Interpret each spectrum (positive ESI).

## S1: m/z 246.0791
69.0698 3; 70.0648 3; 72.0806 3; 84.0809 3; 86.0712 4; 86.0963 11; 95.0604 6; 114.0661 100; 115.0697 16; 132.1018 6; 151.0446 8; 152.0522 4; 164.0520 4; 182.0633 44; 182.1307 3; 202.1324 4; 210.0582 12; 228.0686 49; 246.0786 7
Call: Losses from the precursor: H2O to 228.0686, 2 H2O to 210.0582, CH2O2 + H2O to 182.0633. By mass alone: 132.1018 C6H14NO2+, 86.0963 C5H12N+. No formula scored well. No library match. Retention time: 3.1 min.

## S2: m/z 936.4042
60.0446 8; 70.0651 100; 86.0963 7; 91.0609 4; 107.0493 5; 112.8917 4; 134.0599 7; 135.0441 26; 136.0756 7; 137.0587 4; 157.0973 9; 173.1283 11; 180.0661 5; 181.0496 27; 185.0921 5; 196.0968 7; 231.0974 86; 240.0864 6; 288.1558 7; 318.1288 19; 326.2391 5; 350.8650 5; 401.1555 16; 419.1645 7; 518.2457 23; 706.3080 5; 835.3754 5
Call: By mass alone: 173.1283 C8H17N2O2+, 157.0973 C7H13N2O2+, 136.0756 C8H10NO+, 86.0963 C5H12N+, 70.0651 C4H8N+, 60.0446 C2H6NO+. No formula scored well. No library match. Retention time: 3.3 min.

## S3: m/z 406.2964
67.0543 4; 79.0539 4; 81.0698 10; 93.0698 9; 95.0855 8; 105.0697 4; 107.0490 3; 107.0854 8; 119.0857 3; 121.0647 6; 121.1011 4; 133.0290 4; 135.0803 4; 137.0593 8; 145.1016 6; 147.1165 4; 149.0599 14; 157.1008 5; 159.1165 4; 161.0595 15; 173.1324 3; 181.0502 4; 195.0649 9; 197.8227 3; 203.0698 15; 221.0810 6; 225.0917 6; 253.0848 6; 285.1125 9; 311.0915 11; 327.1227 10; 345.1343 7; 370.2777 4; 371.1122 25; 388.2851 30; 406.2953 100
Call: Losses from the precursor: H2O to 388.2851. By mass alone: 173.1324 C13H17+, 159.1165 C12H15+, 157.1008 C12H13+, 147.1165 C11H15+, 145.1016 C11H13+, 135.0803 C9H11O+, 121.1011 C9H13+, 121.0647 C8H9O+, 119.0857 C9H11+, 107.0854 C8H11+, 107.0490 C7H7O+, 105.0697 C8H9+, 95.0855 C7H11+, 93.0698 C7H9+, 81.0698 C6H9+, 79.0539 C6H7+, 67.0543 C5H7+. No formula scored well. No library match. Retention time: 4.8 min.

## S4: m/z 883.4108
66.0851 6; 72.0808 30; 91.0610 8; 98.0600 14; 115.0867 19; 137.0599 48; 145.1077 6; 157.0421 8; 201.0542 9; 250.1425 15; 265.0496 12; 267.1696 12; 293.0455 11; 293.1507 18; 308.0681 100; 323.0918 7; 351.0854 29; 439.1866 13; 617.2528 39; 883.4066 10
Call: Best ion formula, uncertain: C48H59N4O12+. Confidence 0.63. Retention time: 5.3 min.
Assigned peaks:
- 883.4066 precursor
- 617.2528 C39H37O7+
- 439.1866 C24H27N2O6+
- 351.0854 C20H15O6+
- 293.1507 C15H21N2O4+
- 267.1696 C14H23N2O3+
- 201.0542 C12H9O3+
- 145.1077 C5H13N4O+
- 137.0599 C8H9O2+
- 115.0867 C5H11N2O+
- 98.0600 C5H8NO+
- 72.0808 C4H10N+

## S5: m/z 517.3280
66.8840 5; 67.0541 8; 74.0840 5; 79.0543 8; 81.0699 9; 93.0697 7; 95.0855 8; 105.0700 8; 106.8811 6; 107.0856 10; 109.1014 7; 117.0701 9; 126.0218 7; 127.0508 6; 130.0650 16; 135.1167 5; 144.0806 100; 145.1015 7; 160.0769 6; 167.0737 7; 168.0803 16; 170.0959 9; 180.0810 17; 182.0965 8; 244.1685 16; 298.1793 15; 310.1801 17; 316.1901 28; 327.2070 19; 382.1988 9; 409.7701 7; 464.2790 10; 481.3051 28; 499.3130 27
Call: Best ion formula, uncertain: C26H49N2O6S+. This scan alone may not settle the call. Confidence 0.76. Retention time: 5.3 min.
Possible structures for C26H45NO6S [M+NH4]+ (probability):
- Taurochenodeoxycholic acid, CC(CCC(=O)NCCS(=O)(=O)O)C1CCC2C3C(O)CC4CC(O)CCC4(C)C3CCC12C 17%
- none of these 83%
Assigned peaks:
- 244.1685 C16H22NO+
- 182.0965 C13H12N+
- 180.0810 C13H10N+
- 170.0959 C12H12N+
- 168.0803 C12H10N+
- 167.0737 C6H15O3S+
- 145.1015 C11H13+
- 144.0806 C10H10N+
- 135.1167 C10H15+
- 130.0650 C9H8N+
- 127.0508 C5H7N2O2+
- 126.0218 C2H8NO3S+
- 117.0701 C9H9+
- 109.1014 C8H13+
- 107.0856 C8H11+
- 105.0700 C8H9+
- 95.0855 C7H11+
- 93.0697 C7H9+
- 81.0699 C6H9+
- 79.0543 C6H7+
- 67.0541 C5H7+

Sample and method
Organism: Mus musculus
Instrument: Q Exactive
Genotype: wild type
Extract: 70% methanol
Material: feces
Study: BAAT knockout mouse metabolome
